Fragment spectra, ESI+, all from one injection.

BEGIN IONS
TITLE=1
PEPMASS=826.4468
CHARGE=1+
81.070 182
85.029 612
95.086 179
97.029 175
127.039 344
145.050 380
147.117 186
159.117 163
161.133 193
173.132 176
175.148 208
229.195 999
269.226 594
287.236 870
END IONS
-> Small ions: 173.132 C13H17+, 161.133 C12H17+, 159.117 C12H15+, 147.117 C11H15+, 145.050 C6H9O4+, 127.039 C6H7O3+, 97.029 C5H5O2+, 95.086 C7H11+, 85.029 C4H5O2+, 81.070 C6H9+. No confident formula. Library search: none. It comes off at 3.7 min.

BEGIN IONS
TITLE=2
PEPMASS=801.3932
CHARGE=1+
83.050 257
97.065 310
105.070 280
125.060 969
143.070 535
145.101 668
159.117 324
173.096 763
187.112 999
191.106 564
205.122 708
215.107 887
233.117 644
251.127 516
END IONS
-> Small ions: 159.117 C12H15+, 145.101 C11H13+, 143.070 C7H11O3+, 125.060 C7H9O2+, 105.070 C8H9+, 97.065 C6H9O+, 83.050 C5H7O+. No confident formula. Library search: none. It comes off at 3.8 min.

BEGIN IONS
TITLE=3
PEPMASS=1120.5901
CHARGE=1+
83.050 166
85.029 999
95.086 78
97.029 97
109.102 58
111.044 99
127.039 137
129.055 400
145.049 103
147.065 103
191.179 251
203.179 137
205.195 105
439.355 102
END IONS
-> Tentatively CC1OC(OC2C(CO)OC(OC(=O)C34CCC(C)(C)CC3C3=CCC5C6(C)CCC(OC7OC(C(=O)O)C(O)C(O)C7OC7OC(CO)C(O)C(O)C7O)C(C)(C)C6CCC5(C)C3(C)CC4)C(O)C2O)C(O)C(O)C1O or a related isomer (C54H86O23, [M+NH4]+). Class: Prenol lipids. Estimated probability 0.53. It comes off at 4.0 min.
Ranked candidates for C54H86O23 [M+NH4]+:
Cyaonoside A, CC1OC(OC2C(O)C(C(=O)O)OC(OC3CCC4(C)C(CCC5(C)C4CC=C4C6CC(C)(C)CCC6(C(=O)OC6OC(CO)C(O)C(O)C6O)CCC45C)C3(C)C)C2OC2OC(CO)C(O)C(O)C2O)C(O)C(O)C1O (0.21)
CC1OC(OC2C(OC3C(OC4CCC5(C)C(CCC6(C)C5CC=C5C7CC(C)(C)CCC7(C(=O)OC7OC(CO)C(O)C(O)C7O)CCC56C)C4(C)C)OC(C(=O)O)C(O)C3O)OC(CO)C(O)C2O)C(O)C(O)C1O (0.19)
CC1OC(OC2C(O)C(CO)OC(OC3C(OC4CCC5(C)C(CCC6(C)C5CC=C5C7CC(C)(C)CCC7(C(=O)OC7OC(CO)C(O)C(O)C7O)CCC56C)C4(C)C)OC(C(=O)O)C(O)C3O)C2O)C(O)C(O)C1O (0.09)
CC1OC(OC2C(CO)OC(OC(=O)C34CCC(C)(C)CC3C3=CCC5C6(C)CCC(OC7OC(C(=O)O)C(O)C(O)C7OC7OC(CO)C(O)C(O)C7O)C(C)(C)C6CCC5(C)C3(C)CC4)C(O)C2O)C(O)C(O)C1O (0.06)
something else (0.45)
Fragment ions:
205.195 = C15H25+
203.179 = C15H23+
191.179 = C14H23+
147.065 = C6H11O4+
145.049 = C6H9O4+
129.055 = C6H9O3+
127.039 = C6H7O3+
111.044 = C6H7O2+
109.102 = C8H13+
97.029 = C5H5O2+
95.086 = C7H11+
85.029 = C4H5O2+
83.050 = C5H7O+

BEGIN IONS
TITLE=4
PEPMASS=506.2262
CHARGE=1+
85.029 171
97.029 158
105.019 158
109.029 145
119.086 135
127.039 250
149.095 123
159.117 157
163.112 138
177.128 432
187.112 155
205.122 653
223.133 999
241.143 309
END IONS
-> Small ions: 163.112 C11H15O+, 159.117 C12H15+, 127.039 C6H7O3+, 119.086 C9H11+, 109.029 C6H5O2+, 105.019 C3H5O4+, 97.029 C5H5O2+, 85.029 C4H5O2+. No confident formula. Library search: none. It comes off at 3.3 min.

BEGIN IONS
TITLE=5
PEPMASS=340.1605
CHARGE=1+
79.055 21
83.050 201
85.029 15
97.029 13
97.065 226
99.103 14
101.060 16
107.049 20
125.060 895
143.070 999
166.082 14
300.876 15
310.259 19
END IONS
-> Candidate ion formulas, none certain: C13H26NO9+ (85% of fragment height). The first would be C13H22O9 as [M+NH4]+. If C13H26NO9+: main product ions: 143.070 C7H11O3+, 125.060 C7H9O2+, 97.065 C6H9O+, 83.050 C5H7O+. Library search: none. It comes off at 1.6 min.

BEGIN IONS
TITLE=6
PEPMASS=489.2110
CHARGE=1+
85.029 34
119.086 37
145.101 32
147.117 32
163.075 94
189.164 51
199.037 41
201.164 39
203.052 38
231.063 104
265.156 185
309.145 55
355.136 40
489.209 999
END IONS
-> Tentative composition C24H34NaO9+. This ion alone may not settle the call. Estimated probability 0.83. It comes off at 3.8 min.
Fragment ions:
489.209 = precursor
355.136 = C15H24NaO8+
265.156 = C17H22NaO+
231.063 = C11H12NaO4+
203.052 = C6H12NaO6+
201.164 = C15H21+
199.037 = C10H8NaO3+
189.164 = C14H21+
163.075 = C10H11O2+
147.117 = C11H15+
145.101 = C11H13+
119.086 = C9H11+
85.029 = C4H5O2+

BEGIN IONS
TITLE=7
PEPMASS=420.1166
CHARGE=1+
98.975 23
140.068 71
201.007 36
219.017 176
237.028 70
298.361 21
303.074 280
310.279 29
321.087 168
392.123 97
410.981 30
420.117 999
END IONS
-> Losses from the precursor: CO to 392.123. Candidate ion formulas, none certain: C20H19N3NaO6+ (79% of fragment height). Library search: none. It comes off at 1.7 min.

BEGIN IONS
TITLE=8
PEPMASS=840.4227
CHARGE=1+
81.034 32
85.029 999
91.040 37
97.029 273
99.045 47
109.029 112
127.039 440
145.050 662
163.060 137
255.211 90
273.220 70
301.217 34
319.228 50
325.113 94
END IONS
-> Tentatively CC1(C(=O)O)CCCC2(C)C3CCC4(OC5OC(CO)C(O)C(OC6OC(CO)C(O)C(O)C6O)C5OC5OC(CO)C(O)C(O)C5O)CC3(CCC12)CC4(C)O or a related isomer (C38H62O19, [M+NH4]+). Class: Prenol lipids. Estimated probability 0.51. It comes off at 3.4 min.
Ranked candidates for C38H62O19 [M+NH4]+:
CC1(C(=O)O)CCCC2(C)C3CCC4(OC5OC(CO)C(O)C(OC6OC(CO)C(O)C(O)C6O)C5OC5OC(CO)C(O)C(O)C5O)CC3(CCC12)CC4(C)O (0.23)
CC1(C(=O)OC2OC(CO)C(O)C(O)C2O)CCCC2(C)C3CCC4(OC5OC(CO)C(O)C(O)C5OC5OC(CO)C(O)C(O)C5O)CC3(CCC12)CC4(C)O (0.14)
something else (0.63)
Fragment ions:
325.113 = C12H21O10+
319.228 = C20H31O3+
255.211 = C19H27+
163.060 = C6H11O5+
145.050 = C6H9O4+
127.039 = C6H7O3+
109.029 = C6H5O2+
99.045 = C5H7O2+
97.029 = C5H5O2+
85.029 = C4H5O2+

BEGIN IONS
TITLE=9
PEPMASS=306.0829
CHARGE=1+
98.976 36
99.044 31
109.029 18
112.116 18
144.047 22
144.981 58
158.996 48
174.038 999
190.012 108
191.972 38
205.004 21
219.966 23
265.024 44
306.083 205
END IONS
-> No confident formula. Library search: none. It comes off at 0.9 min.

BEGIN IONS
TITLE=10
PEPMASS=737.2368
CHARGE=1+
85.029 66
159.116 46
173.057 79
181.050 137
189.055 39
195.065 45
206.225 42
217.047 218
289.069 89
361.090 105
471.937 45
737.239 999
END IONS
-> Small ions: 85.029 C4H5O2+. Candidate ion formulas, none certain: C26H46N2O20P+ (79% of fragment height). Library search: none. It comes off at 3.6 min.

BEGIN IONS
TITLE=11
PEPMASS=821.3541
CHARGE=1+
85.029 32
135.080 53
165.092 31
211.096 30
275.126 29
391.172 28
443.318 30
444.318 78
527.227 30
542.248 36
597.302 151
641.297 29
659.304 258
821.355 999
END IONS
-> Tentative composition C39H58NaO17+. This scan alone may not settle the call. Estimated probability 0.71. It comes off at 3.9 min.
Fragment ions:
821.355 = precursor
659.304 = C33H48NaO12+
597.302 = C32H46NaO9+
542.248 = C28H39NaO9+•
443.318 = C28H43O4+
275.126 = C14H20NaO4+
211.096 = C11H15O4+
165.092 = C10H13O2+
135.080 = C9H11O+
85.029 = C4H5O2+

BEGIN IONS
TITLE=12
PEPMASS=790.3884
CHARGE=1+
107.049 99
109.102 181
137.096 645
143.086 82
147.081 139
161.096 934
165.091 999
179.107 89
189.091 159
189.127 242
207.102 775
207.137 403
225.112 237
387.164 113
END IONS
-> Small ions: 161.096 C11H13O+, 143.086 C11H11+, 137.096 C9H13O+, 109.102 C8H13+, 107.049 C7H7O+. No confident formula. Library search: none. It comes off at 3.8 min.

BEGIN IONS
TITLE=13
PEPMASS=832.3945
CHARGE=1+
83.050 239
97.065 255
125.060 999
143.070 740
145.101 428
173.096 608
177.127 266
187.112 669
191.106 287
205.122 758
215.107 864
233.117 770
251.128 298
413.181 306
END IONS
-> Small ions: 145.101 C11H13+, 143.070 C7H11O3+, 125.060 C7H9O2+, 97.065 C6H9O+, 83.050 C5H7O+. No confident formula. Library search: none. It comes off at 3.8 min.

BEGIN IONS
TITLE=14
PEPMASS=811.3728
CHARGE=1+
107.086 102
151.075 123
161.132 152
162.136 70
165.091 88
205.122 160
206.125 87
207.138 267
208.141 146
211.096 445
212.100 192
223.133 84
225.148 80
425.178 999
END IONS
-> Small ions: 161.132 C12H17+, 107.086 C8H11+. No confident formula. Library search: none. It comes off at 3.2 min.

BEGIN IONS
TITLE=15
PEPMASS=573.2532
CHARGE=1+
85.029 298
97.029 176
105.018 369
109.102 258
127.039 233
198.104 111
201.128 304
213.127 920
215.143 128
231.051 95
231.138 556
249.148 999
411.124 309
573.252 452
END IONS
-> Likely formula C27H40O13 ([M+H]+, ion C27H41O13+). Estimated probability 0.83. It comes off at 3.0 min.
Fragment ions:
573.252 = precursor
249.148 = C15H21O3+
231.138 = C15H19O2+
231.051 = C9H11O7+
215.143 = C15H19O+
213.127 = C15H17O+
201.128 = C14H17O+
198.104 = C14H14O+•
127.039 = C6H7O3+
109.102 = C8H13+
105.018 = C3H5O4+
97.029 = C5H5O2+
85.029 = C4H5O2+

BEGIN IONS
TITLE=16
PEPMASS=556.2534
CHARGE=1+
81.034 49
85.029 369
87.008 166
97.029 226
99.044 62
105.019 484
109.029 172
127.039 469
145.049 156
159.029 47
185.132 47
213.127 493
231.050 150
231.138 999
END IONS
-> Tentative composition C30H38NO9+. This ion alone may not settle the call. Estimated probability 0.58. It comes off at 3.8 min.
Fragment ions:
231.138 = C15H19O2+
231.050 = C9H11O7+
213.127 = C15H17O+
185.132 = C14H17+
159.029 = C6H7O5+
145.049 = C6H9O4+
127.039 = C6H7O3+
109.029 = C6H5O2+
105.019 = C3H5O4+
99.044 = C5H7O2+
97.029 = C5H5O2+
87.008 = C3H3O3+
85.029 = C4H5O2+
81.034 = C5H5O+

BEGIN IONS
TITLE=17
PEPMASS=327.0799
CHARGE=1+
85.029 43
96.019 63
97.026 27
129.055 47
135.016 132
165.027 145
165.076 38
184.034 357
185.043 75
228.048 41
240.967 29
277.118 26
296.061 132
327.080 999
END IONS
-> Losses from the precursor: C6H10O5 to 165.027. Small ions: 129.055 C6H9O3+, 85.029 C4H5O2+. Candidate ion formulas, none certain: C11H16N2NaO8+ (86% of fragment height). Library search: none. It comes off at 0.8 min.

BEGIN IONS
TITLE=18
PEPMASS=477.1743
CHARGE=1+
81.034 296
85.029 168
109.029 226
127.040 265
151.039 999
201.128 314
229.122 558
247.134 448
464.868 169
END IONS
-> Tentative composition C24H29O10+. This ion alone may not settle the call. Estimated probability 0.67. It comes off at 2.6 min.
Fragment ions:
247.134 = C15H19O3+
229.122 = C15H17O2+
201.128 = C14H17O+
151.039 = C8H7O3+
127.040 = C6H7O3+
109.029 = C6H5O2+
85.029 = C4H5O2+
81.034 = C5H5O+

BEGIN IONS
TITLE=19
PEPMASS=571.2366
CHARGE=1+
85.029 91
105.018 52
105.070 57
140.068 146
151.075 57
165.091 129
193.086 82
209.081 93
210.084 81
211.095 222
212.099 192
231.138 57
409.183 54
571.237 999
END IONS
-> Small ions: 105.070 C8H9+, 105.018 C3H5O4+, 85.029 C4H5O2+. No confident formula. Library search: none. It comes off at 2.9 min.

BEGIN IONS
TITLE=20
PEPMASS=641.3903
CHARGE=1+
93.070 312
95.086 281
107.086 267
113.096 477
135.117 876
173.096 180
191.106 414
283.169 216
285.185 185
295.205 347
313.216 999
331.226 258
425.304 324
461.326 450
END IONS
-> Small ions: 135.117 C10H15+, 113.096 C7H13O+, 107.086 C8H11+, 95.086 C7H11+, 93.070 C7H9+. Candidate ion formulas, none certain: C35H53N4O7+ (100% of fragment height). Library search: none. It comes off at 3.5 min.

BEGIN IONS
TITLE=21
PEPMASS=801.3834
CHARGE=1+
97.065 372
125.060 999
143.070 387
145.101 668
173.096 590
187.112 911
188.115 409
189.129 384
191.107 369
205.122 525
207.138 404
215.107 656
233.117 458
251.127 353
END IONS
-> Small ions: 145.101 C11H13+, 143.070 C7H11O3+, 125.060 C7H9O2+, 97.065 C6H9O+. No confident formula. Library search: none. It comes off at 3.9 min.

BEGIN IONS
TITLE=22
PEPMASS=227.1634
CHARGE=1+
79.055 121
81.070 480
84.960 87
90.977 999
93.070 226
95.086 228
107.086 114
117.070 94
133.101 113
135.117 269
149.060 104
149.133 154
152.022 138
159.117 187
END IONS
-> Likely formula C13H22O3 ([M+H]+, ion C13H23O3+). Estimated probability 0.87. It comes off at 4.8 min.
Ranked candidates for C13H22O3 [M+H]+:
methyl 7-(2-oxocyclopentyl)heptanoate, COC(=O)CCCCCCC1CCCC1=O (0.10)
Methyl dihydrojasmonate, CCCCCC1C(=O)CCC1CC(=O)OC (0.03)
something else (0.87)
Fragment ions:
159.117 = C12H15+ (loss of CH8O3)
149.133 = C11H17+ (loss of C2H6O3)
135.117 = C10H15+ (loss of C3H8O3)
133.101 = C10H13+ (loss of C3H10O3)
117.070 = C9H9+
107.086 = C8H11+
95.086 = C7H11+
93.070 = C7H9+
81.070 = C6H9+
79.055 = C6H7+

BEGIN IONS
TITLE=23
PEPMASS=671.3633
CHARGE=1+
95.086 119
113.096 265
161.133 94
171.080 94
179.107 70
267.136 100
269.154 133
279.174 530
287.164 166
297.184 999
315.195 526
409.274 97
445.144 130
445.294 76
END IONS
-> Tentative composition C34H55O13+. Estimated probability 0.55. It comes off at 3.3 min.
Fragment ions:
445.294 = C27H41O5+
315.195 = C20H27O3+
297.184 = C20H25O2+
287.164 = C18H23O3+
279.174 = C20H23O+
269.154 = C18H21O2+
179.107 = C11H15O2+
161.133 = C12H17+
113.096 = C7H13O+
95.086 = C7H11+

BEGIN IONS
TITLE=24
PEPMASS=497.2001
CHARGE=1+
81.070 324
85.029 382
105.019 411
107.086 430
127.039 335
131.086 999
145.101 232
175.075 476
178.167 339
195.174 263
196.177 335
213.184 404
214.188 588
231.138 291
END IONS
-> Tentative composition C24H33O11+. This scan alone may not settle the call. Estimated probability 0.69. It comes off at 4.2 min.
Fragment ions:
231.138 = C15H19O2+
213.184 = C13H25O2+
195.174 = C13H23O+
175.075 = C11H11O2+
145.101 = C11H13+
131.086 = C10H11+
127.039 = C6H7O3+
107.086 = C8H11+
105.019 = C3H5O4+
85.029 = C4H5O2+
81.070 = C6H9+

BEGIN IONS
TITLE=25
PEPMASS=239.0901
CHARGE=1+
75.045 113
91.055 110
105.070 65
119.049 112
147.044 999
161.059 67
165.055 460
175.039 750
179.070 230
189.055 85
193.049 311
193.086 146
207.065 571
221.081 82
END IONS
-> Likely formula C12H14O5 ([M+H]+, ion C12H15O5+). Estimated probability 0.86. It comes off at 4.4 min.
Ranked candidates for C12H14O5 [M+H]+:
COC(=O)C1=C(C(=O)OC)C2(C)OC1C=C2C (0.06)
COC(=O)C1=COC(OC)C2C(C)=CC(=O)C12 (in silico) (0.04)
CCC12C=CC(O1)C(C(=O)OC)=C2C(=O)OC (0.04)
something else (0.86)
Fragment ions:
221.081 = C12H13O4+ (loss of H2O)
207.065 = C11H11O4+ (loss of CH4O)
193.086 = C11H13O3+ (loss of CH2O2)
193.049 = C10H9O4+ (loss of C2H6O)
189.055 = C11H9O3+ (loss of CH6O2)
179.070 = C10H11O3+ (loss of C2H4O2)
175.039 = C10H7O3+ (loss of C2H8O2)
165.055 = C9H9O3+ (loss of C3H6O2)
161.059 = C10H9O2+ (loss of C2H6O3)
147.044 = C9H7O2+ (loss of C3H8O3)
119.049 = C8H7O+
105.070 = C8H9+
91.055 = C7H7+
75.045 = C3H7O2+

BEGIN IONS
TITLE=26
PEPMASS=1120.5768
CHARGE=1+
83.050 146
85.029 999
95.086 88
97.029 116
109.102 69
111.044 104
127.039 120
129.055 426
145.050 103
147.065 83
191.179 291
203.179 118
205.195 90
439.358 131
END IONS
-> Small ions: 129.055 C6H9O3+, 127.039 C6H7O3+, 111.044 C6H7O2+, 109.102 C8H13+, 97.029 C5H5O2+, 95.086 C7H11+, 85.029 C4H5O2+, 83.050 C5H7O+. No confident formula. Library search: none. It comes off at 4.0 min.

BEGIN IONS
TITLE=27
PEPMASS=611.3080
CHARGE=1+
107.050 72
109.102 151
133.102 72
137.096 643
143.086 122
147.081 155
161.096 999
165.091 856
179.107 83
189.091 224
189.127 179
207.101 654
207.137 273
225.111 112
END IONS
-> Small ions: 143.086 C11H11+, 137.096 C9H13O+, 133.102 C10H13+, 109.102 C8H13+, 107.050 C7H7O+. No confident formula. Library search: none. It comes off at 4.0 min.

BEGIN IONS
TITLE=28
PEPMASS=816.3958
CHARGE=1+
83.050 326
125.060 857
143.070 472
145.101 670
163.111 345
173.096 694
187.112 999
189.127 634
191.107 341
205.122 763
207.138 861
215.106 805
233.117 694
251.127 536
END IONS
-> Small ions: 145.101 C11H13+, 143.070 C7H11O3+, 125.060 C7H9O2+, 83.050 C5H7O+. No confident formula. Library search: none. It comes off at 3.9 min.

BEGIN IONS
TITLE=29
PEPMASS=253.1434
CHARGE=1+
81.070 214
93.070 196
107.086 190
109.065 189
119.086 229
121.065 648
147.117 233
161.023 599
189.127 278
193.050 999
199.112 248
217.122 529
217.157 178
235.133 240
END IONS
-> Likely formula C14H20O4 ([M+H]+, ion C14H21O4+). Estimated probability 0.70. It comes off at 3.4 min.
Fragment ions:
235.133 = C14H19O3+ (loss of H2O)
217.122 = C14H17O2+ (loss of 2 H2O)
199.112 = C14H15O+ (loss of 3 H2O)
189.127 = C13H17O+ (loss of CH2O2 + H2O)
147.117 = C11H15+
121.065 = C8H9O+
119.086 = C9H11+
109.065 = C7H9O+
107.086 = C8H11+
93.070 = C7H9+
81.070 = C6H9+

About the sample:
Species: Stachytarpheta cayennensis
Mass spectrometer: Q Exactive
Material: plant
Method: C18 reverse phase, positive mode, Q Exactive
Latitude and longitude as deposited: 21.63 N, 158.05 W
Extract: methanol-water (4:1)
Project: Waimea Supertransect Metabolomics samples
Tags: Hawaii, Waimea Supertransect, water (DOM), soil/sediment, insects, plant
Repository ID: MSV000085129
